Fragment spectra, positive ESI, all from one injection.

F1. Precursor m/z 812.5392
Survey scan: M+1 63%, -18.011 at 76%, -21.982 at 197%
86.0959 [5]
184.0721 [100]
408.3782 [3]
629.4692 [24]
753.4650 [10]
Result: Likely formula C44H78NO10P ([M+H]+, ion C44H79NO10P+). Likely class: Glycerophospholipids. A better scan would help confirm this. Confidence 0.72. Eluted at 455 s. Collision energy 27.
Peak assignments: 753.4650 C41H70O10P+ (C3H9N lost); 184.0721 C5H15NO4P+; 86.0959 C5H12N+

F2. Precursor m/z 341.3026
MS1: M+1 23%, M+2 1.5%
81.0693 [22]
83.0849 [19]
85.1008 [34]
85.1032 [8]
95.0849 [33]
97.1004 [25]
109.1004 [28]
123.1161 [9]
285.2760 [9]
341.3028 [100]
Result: Probably MG 18:0, C21H42O4, as [M+H-H2O]+. Confidence 0.70. Eluted at 452 s. Collision energy 27.
Peak assignments: 341.3028 precursor; 285.2760 C18H37O2+ (C3H4O lost); 123.1161 C9H15+; 109.1004 C8H13+; 97.1004 C7H13+; 95.0849 C7H11+; 85.1008 C6H13+; 83.0849 C6H11+; 81.0693 C6H9+

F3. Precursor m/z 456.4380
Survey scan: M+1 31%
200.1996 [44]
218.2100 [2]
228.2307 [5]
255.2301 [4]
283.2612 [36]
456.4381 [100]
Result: Formula candidates: C28H58NO3+ (score 0.82, explains 100%). Top candidate: [M+H]+ of C28H57NO3. If C28H58NO3+: peaks explained: 283.2612 C18H35O2+, 255.2301 C16H31O2+, 228.2307 C14H30NO+, 218.2100 C12H28NO2+, 200.1996 C12H26NO+. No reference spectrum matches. Eluted at 455 s. Collision energy 27.

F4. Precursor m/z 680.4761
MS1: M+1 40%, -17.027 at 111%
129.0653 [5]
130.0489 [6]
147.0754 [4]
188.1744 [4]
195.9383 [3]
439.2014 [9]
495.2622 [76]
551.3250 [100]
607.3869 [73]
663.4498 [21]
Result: [M+NH4]+ of C42H63O4P; probably Tris(2,4-di-tert-butylphenyl)phosphate, CC(C)(C)c1ccc(OP(=O)(Oc2ccc(C(C)(C)C)cc2C(C)(C)C)Oc2ccc(C(C)(C)C)cc2C(C)(C)C)c(C(C)(C)C)c1 or a near isomer. Likely class: Organic phosphoric acids and derivatives. Confidence 0.74. Eluted at 453 s. Collision energy 27.
Candidates for C42H63O4P [M+NH4]+, with the chance of each: Tris(2,4-di-tert-butylphenyl)phosphate, CC(C)(C)c1ccc(OP(=O)(Oc2ccc(C(C)(C)C)cc2C(C)(C)C)Oc2ccc(C(C)(C)C)cc2C(C)(C)C)c(C(C)(C)C)c1 35%; tris(3,5-ditert-butylphenyl) phosphate, CC(C)(C)c1cc(OP(=O)(Oc2cc(C(C)(C)C)cc(C(C)(C)C)c2)Oc2cc(C(C)(C)C)cc(C(C)(C)C)c2)cc(C(C)(C)C)c1 4%; something else 61%
Peak assignments: 663.4498 C42H64O4P+ (NH3 lost); 607.3869 C38H56O4P+ (C4H11N lost); 551.3250 C34H48O4P+; 495.2622 C30H40O4P+; 439.2014 C26H32O4P+

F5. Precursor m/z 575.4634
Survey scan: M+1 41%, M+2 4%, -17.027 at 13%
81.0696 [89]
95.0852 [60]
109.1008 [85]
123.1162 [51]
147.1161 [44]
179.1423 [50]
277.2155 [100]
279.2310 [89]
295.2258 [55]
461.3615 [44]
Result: Best ion formula, uncertain: C36H63O5+. Confidence 0.69. Eluted at 458 s. Collision energy 27.
Peak assignments: 461.3615 C29H49O4+; 295.2258 C18H31O3+; 279.2310 C18H31O2+; 277.2155 C18H29O2+; 179.1423 C12H19O+; 147.1161 C11H15+; 123.1162 C9H15+; 109.1008 C8H13+; 95.0852 C7H11+; 81.0696 C6H9+

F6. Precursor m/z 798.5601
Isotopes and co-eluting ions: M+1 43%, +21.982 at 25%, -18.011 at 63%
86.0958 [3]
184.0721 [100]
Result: Likely formula C44H80NO9P ([M+H]+, ion C44H81NO9P+). Confidence 0.81. Eluted at 453 s. Collision energy 27.
Peak assignments: 184.0721 C5H15NO4P+

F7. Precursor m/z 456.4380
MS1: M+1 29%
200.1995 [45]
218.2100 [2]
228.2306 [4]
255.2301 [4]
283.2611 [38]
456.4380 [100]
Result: Formula candidates: C28H58NO3+ (score 0.67, explains 100%). Top candidate: [M+H]+ of C28H57NO3. If C28H58NO3+: main product ions: 283.2611 C18H35O2+, 255.2301 C16H31O2+, 228.2306 C14H30NO+, 218.2100 C12H28NO2+, 200.1995 C12H26NO+. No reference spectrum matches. Eluted at 462 s. Collision energy 27.

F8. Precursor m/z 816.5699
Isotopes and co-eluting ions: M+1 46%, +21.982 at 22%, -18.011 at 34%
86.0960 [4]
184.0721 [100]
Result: Probably PC 36:3;O2, C44H82NO10P, as [M+H]+. Confidence 0.88. Eluted at 456 s. Collision energy 27.
Peak assignments: 184.0721 C5H15NO4P+

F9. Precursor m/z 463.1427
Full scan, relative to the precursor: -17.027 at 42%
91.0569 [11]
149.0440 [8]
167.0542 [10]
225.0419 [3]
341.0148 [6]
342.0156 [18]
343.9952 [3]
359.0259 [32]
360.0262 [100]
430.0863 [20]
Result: Likely siloxane background ion. A better scan would help confirm this. Confidence 0.93. Eluted at 452 s. Collision energy 27.

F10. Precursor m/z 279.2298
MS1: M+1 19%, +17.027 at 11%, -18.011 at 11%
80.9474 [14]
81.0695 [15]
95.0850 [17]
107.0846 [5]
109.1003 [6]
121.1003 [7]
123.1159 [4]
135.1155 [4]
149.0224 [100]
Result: Best ion formula, uncertain: C18H31O2+. Much of the strong signal is not assigned to this ion. Eluted at 458 s. Collision energy 27.

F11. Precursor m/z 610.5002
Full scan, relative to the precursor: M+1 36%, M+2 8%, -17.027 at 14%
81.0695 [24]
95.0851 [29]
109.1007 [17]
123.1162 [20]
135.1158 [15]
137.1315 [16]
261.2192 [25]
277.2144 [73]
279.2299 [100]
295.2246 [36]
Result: Likely formula C36H64O6 ([M+NH4]+, ion C36H68NO6+). Confidence 0.73. Eluted at 458 s. Collision energy 27.
Peak assignments: 295.2246 C18H31O3+; 279.2299 C18H31O2+; 277.2144 C18H29O2+; 261.2192 C18H29O+; 137.1315 C10H17+; 135.1158 C10H15+; 123.1162 C9H15+; 109.1007 C8H13+; 95.0851 C7H11+; 81.0695 C6H9+

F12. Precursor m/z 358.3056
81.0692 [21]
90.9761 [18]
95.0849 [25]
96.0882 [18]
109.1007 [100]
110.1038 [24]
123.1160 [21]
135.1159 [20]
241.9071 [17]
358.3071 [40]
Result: Tentatively the lipid FA 22:2 amide (C22H41NO, [M+Na]+). Another ion of the same compound would help confirm this. Confidence 0.55. The spectrum may be mixed. Eluted at 457 s. Collision energy 27.
Peak assignments: 358.3071 precursor; 135.1159 C10H15+; 123.1160 C9H15+; 109.1007 C8H13+; 95.0849 C7H11+; 81.0692 C6H9+

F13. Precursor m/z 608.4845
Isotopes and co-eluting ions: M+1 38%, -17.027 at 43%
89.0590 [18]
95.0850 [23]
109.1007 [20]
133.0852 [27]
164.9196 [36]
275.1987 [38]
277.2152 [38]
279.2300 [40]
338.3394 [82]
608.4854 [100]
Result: Best ion formula, uncertain: C36H66NO6+. A better scan would help confirm this. Confidence 0.87. Eluted at 458 s. Collision energy 27.
Peak assignments: 608.4854 precursor; 338.3394 C22H44NO+; 279.2300 C18H31O2+; 277.2152 C18H29O2+; 275.1987 C18H27O2+; 109.1007 C8H13+; 95.0850 C7H11+

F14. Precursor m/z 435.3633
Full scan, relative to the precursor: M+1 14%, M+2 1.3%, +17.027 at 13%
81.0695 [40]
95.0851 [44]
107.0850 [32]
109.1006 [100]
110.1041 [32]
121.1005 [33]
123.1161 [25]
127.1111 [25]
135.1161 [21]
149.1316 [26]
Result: Likely formula C27H44O3 ([M+NH4]+, ion C27H48NO3+). What was isolated is the M+1 isotope of that ion. Confidence 0.71. Eluted at 452 s. Collision energy 27.

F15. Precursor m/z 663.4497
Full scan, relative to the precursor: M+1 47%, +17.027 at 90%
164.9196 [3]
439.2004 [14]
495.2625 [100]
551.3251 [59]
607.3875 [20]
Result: [M+H]+ of C42H63O4P; probably Tris(2,4-di-tert-butylphenyl)phosphate, CC(C)(C)c1ccc(OP(=O)(Oc2ccc(C(C)(C)C)cc2C(C)(C)C)Oc2ccc(C(C)(C)C)cc2C(C)(C)C)c(C(C)(C)C)c1 or a near isomer. Likely class: Organic phosphoric acids and derivatives. Confidence 0.75. Eluted at 453 s. Collision energy 27.
Candidates for C42H63O4P [M+H]+, with the chance of each: Tris(2,4-di-tert-butylphenyl)phosphate, CC(C)(C)c1ccc(OP(=O)(Oc2ccc(C(C)(C)C)cc2C(C)(C)C)Oc2ccc(C(C)(C)C)cc2C(C)(C)C)c(C(C)(C)C)c1 40%; tris(3,5-ditert-butylphenyl) phosphate, CC(C)(C)c1cc(OP(=O)(Oc2cc(C(C)(C)C)cc(C(C)(C)C)c2)Oc2cc(C(C)(C)C)cc(C(C)(C)C)c2)cc(C(C)(C)C)c1 4%; something else 56%
Peak assignments: 607.3875 C38H56O4P+ (C4H8 lost); 551.3251 C34H48O4P+; 495.2625 C30H40O4P+; 439.2004 C26H32O4P+

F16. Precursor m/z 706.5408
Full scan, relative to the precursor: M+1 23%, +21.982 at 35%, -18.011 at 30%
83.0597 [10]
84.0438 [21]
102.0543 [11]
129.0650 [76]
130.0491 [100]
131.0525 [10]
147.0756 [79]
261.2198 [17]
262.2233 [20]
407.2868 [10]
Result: Small ions: 102.0543 C4H8NO2+. No confident formula. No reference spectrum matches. Eluted at 457 s. Collision energy 27.

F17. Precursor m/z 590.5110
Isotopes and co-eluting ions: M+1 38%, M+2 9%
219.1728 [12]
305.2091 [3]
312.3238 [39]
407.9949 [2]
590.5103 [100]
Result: Formula candidates: C37H68NO4+ (score 0.50, explains 70%). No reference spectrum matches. Eluted at 461 s. Collision energy 27.

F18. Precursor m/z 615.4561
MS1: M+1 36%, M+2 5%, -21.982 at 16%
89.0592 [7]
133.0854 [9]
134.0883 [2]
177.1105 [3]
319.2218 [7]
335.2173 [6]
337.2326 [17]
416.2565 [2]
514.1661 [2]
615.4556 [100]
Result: Best ion formula, uncertain: C36H64NaO6+. Confidence 0.53. Eluted at 461 s. Collision energy 27.

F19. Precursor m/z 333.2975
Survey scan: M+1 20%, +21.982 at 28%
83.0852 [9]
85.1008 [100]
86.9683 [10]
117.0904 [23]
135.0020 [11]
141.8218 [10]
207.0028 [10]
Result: Likely formula C19H40O4 ([M+H]+, ion C19H41O4+). A better scan would help confirm this. Confidence 0.72. Eluted at 458 s. Collision energy 27.
Peak assignments: 117.0904 C6H13O2+; 85.1008 C6H13+; 83.0852 C6H11+

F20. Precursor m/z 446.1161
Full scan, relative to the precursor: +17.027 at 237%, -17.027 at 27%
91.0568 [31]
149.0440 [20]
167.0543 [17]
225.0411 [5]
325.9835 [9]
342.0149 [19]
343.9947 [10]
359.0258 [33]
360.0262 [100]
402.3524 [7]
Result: No confident formula. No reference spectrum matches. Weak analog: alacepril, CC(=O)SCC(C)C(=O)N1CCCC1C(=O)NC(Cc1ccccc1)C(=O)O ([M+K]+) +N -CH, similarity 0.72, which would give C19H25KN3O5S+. Eluted at 453 s. Collision energy 27.

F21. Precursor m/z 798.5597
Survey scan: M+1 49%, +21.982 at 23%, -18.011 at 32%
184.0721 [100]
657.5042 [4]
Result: Likely formula C44H80NO9P ([M+H]+, ion C44H81NO9P+). Confidence 0.81. Eluted at 460 s. Collision energy 27.
Peak assignments: 184.0721 C5H15NO4P+

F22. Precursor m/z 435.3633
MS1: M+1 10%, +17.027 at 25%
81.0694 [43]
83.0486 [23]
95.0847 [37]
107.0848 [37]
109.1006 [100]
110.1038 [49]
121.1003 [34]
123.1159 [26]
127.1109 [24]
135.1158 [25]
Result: Likely formula C27H44O3 ([M+NH4]+, ion C27H48NO3+). What was isolated is the M+1 isotope of that ion. Confidence 0.72. Eluted at 460 s. Collision energy 27.

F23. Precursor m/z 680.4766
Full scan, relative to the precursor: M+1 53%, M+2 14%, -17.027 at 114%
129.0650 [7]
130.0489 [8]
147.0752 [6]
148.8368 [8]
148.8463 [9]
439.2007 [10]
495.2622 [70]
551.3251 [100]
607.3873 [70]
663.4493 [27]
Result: [M+NH4]+ of C42H63O4P; probably Tris(2,4-di-tert-butylphenyl)phosphate, CC(C)(C)c1ccc(OP(=O)(Oc2ccc(C(C)(C)C)cc2C(C)(C)C)Oc2ccc(C(C)(C)C)cc2C(C)(C)C)c(C(C)(C)C)c1 or a near isomer. Likely class: Organic phosphoric acids and derivatives. Confidence 0.73. Eluted at 462 s. Collision energy 27.
Candidates for C42H63O4P [M+NH4]+, with the chance of each: Tris(2,4-di-tert-butylphenyl)phosphate, CC(C)(C)c1ccc(OP(=O)(Oc2ccc(C(C)(C)C)cc2C(C)(C)C)Oc2ccc(C(C)(C)C)cc2C(C)(C)C)c(C(C)(C)C)c1 34%; tris(3,5-ditert-butylphenyl) phosphate, CC(C)(C)c1cc(OP(=O)(Oc2cc(C(C)(C)C)cc(C(C)(C)C)c2)Oc2cc(C(C)(C)C)cc(C(C)(C)C)c2)cc(C(C)(C)C)c1 4%; something else 62%
Peak assignments: 663.4493 C42H64O4P+ (NH3 lost); 607.3873 C38H56O4P+ (C4H11N lost); 551.3251 C34H48O4P+; 495.2622 C30H40O4P+; 439.2007 C26H32O4P+

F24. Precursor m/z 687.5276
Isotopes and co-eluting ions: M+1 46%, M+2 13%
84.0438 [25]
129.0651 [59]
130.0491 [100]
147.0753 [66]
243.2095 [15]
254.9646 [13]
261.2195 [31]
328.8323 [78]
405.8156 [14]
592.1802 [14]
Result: [M+H]+ of C41H70N2O6; a weak lead is CCCCCC=CCC=CCCCCCCCC(=O)OC(C)CCCC=CCC=CCCCCCCCC(=O)NC(CCC(N)=O)C(=O)O or something close to it. Likely class: Carboxylic acids and derivatives. A better scan would help confirm this. Confidence 0.52. Eluted at 454 s. Collision energy 27.
Candidates for C41H70N2O6 [M+H]+, with the chance of each: CCCCCC=CCC=CCCCCCCCC(=O)OC(C)CCCC=CCC=CCCCCCCCC(=O)NC(CCC(N)=O)C(=O)O 34%; CCCCCC=CCC=CCCCCCCCC(=O)OC(C=CCC=CCCCCC)CCCCCCC(=O)NC(CCC(N)=O)C(=O)O (in silico) 3%; something else 63%
Peak assignments: 261.2195 C18H29O+; 243.2095 C18H27+; 147.0753 C5H11N2O3+; 130.0491 C5H8NO3+; 129.0651 C5H9N2O2+; 84.0438 C4H6NO+

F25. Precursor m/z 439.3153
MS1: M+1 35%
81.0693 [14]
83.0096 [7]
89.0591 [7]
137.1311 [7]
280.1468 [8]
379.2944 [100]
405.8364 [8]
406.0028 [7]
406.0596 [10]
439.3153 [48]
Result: Best ion formula, uncertain: C27H44NaO3+. Likely class: Prenol lipids. A better scan would help confirm this. Confidence 0.69. Eluted at 460 s. Collision energy 27.
Peak assignments: 439.3153 precursor; 379.2944 C25H40NaO+ (C2H4O2 lost); 83.0096 C2H4NaO2+; 81.0693 C6H9+

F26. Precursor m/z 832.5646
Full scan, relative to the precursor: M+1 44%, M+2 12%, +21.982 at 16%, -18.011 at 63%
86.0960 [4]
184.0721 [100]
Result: Best ion formula, uncertain: C44H83NO11P+. Likely class: Glycerophospholipids. Confidence 0.72. Eluted at 456 s. Collision energy 27.
Peak assignments: 184.0721 C5H15NO4P+; 86.0960 C5H12N+

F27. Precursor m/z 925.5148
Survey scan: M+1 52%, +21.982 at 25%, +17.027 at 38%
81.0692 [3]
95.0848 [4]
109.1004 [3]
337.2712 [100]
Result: [M+H]+ of C45H82O15P2; probably DLCL 36:4, CCCCCC=CC=CCCCCCCCCC(=O)OCC(O)COP(=O)(O)OCC(O)COP(=O)(O)OCC(O)COC(=O)CCCCCCCCC=CC=CCCCCC or a near isomer. Likely class: Glycerophospholipids. Confidence 0.74. Eluted at 460 s. Collision energy 27.
Candidates for C45H82O15P2 [M+H]+, with the chance of each: DLCL 36:4, CCCCCC=CC=CCCCCCCCCC(=O)OCC(O)COP(=O)(O)OCC(O)COP(=O)(O)OCC(O)COC(=O)CCCCCCCCC=CC=CCCCCC 39%; something else 61%
Peak assignments: 337.2712 C21H37O3+

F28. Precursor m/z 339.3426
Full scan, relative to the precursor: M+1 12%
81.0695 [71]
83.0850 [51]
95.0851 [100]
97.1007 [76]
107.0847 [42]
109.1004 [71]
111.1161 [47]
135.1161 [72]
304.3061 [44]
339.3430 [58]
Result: Tentatively the lipid FA 22:1 amide (C22H43NO, [M+H]+). What was isolated is the M+1 isotope of that ion. Confidence 0.88. Eluted at 456 s. Collision energy 27.

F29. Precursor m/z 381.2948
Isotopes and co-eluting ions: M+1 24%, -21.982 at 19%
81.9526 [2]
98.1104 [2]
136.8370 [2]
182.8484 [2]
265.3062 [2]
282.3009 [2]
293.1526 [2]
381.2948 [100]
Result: Best ion formula, uncertain: C21H42NaO4+. Another ion of the same compound would help confirm this. Eluted at 463 s. Collision energy 27.

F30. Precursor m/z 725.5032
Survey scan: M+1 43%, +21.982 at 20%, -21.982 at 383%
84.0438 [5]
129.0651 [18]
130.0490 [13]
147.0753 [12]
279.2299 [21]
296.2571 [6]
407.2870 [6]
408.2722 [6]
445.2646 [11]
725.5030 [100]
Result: Likely formula C41H70N2O7 ([M+Na]+, ion C41H70N2NaO7+). A better scan would help confirm this. Confidence 0.72. Eluted at 458 s. Collision energy 27.
Peak assignments: 725.5030 precursor; 130.0490 C5H8NO3+; 84.0438 C4H6NO+

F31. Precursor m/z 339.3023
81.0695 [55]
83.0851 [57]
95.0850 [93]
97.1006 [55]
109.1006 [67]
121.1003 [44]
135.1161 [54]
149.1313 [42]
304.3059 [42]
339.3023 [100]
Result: Best ion formula, uncertain: C25H39+. Confidence 0.58. The spectrum may be mixed. Eluted at 453 s. Collision energy 27.
Candidates for C25H42O2 [M+H-2H2O]+, with the chance of each: CC(=CCCC(C)C1CCC2(C)CC3(O)C(C)CCC3C(C)=CCC12)CO 11%; CC(=CCCC(C)C1(O)CCC(C)=CCC=C(C)CCC=C(C)CC1)CO 4%; something else 85%
Peak assignments: 339.3023 precursor; 149.1313 C11H17+; 135.1161 C10H15+; 121.1003 C9H13+; 109.1006 C8H13+; 97.1006 C7H13+; 95.0850 C7H11+; 83.0851 C6H11+; 81.0695 C6H9+

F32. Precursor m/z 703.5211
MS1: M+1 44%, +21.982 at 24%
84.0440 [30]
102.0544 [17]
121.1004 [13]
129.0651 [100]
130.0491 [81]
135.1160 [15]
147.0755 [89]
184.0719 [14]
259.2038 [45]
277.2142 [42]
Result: Best ion formula, uncertain: C41H71N2O7+. Another ion of the same compound would help confirm this. Confidence 0.57. Eluted at 456 s. Collision energy 27.
Peak assignments: 277.2142 C18H29O2+; 259.2038 C18H27O+; 147.0755 C5H11N2O3+; 135.1160 C10H15+; 130.0491 C5H8NO3+; 129.0651 C5H9N2O2+; 121.1004 C9H13+; 102.0544 C4H8NO2+; 84.0440 C4H6NO+

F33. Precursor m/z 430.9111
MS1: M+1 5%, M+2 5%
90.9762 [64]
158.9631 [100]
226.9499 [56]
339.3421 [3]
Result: Likely inorganic or metal-containing ion. Confidence 0.80. Eluted at 461 s. Collision energy 27.

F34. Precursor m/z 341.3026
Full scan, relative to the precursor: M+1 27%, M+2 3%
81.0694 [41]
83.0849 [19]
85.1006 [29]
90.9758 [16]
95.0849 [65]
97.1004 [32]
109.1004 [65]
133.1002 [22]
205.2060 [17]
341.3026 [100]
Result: Tentatively the lipid MG 18:0 (C21H42O4, [M+H-H2O]+). Confidence 0.58. Eluted at 460 s. Collision energy 27.
Peak assignments: 341.3026 precursor; 133.1002 C10H13+; 109.1004 C8H13+; 97.1004 C7H13+; 95.0849 C7H11+; 85.1006 C6H13+; 83.0849 C6H11+; 81.0694 C6H9+

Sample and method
Organism: Helicoverpa armigera
Instrument: Thermo Fusion Tribrid Orbitrap
Material: whole larvae
Treatment: artificial diet (control)
Time: mid response (12-24 h)
Method: positive mode
Medium: artificial diet
Run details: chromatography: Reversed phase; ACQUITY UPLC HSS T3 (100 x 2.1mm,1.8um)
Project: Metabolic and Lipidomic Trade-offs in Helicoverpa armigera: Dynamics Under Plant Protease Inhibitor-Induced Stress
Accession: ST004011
